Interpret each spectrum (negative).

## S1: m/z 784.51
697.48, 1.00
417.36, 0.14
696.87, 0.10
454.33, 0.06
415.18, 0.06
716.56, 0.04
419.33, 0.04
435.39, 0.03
Tentatively the lipid PS 36:3 (C42H76NO10P, [M-H]-). A better scan would help confirm this. Estimated probability 0.69. Elutes at 74.3 min. Collision energy 35.

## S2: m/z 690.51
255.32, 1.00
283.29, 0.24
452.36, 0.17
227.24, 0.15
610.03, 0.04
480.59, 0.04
Tentative composition C37H73NO8P-. Elutes at 74.4 min. Collision energy 35.

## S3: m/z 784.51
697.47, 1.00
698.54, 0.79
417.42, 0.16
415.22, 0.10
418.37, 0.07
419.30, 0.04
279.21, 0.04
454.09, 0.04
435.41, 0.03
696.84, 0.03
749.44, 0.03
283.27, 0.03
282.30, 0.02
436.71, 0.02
Tentative composition C42H75NO10P-. Elutes at 74.5 min. Collision energy 35.

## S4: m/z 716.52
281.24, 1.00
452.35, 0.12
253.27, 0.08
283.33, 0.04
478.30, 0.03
Tentative composition C39H75NO8P-. Estimated probability 0.63. Elutes at 74.5 min. Collision energy 35.

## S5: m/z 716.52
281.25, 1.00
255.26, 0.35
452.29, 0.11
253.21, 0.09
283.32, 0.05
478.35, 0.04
Tentative composition C39H75NO8P-. Elutes at 74.6 min. Collision energy 35.

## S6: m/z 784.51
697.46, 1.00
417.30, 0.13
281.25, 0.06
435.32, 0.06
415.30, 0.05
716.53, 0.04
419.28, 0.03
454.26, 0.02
Tentative composition C42H75NO10P-. Elutes at 75.1 min. Collision energy 35.

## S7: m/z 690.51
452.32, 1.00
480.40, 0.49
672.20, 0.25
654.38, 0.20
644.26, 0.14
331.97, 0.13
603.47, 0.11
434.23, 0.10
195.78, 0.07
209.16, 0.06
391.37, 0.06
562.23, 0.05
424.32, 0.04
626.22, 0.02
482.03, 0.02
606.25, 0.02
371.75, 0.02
Tentative composition C37H73NO8P-. Elutes at 75.4 min. Collision energy 35.

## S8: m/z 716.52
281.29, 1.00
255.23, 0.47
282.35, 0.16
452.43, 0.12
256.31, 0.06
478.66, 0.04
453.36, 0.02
Tentative composition C39H75NO8P-. Elutes at 75.7 min. Collision energy 35.

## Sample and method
Listed for the study as a whole: food metagenome, blank sample
Mass spectrometer: LTQ-FT (Thermo Fisher Scientific)
This injection: food: Cheeses (processed); organism: food metagenome
Project: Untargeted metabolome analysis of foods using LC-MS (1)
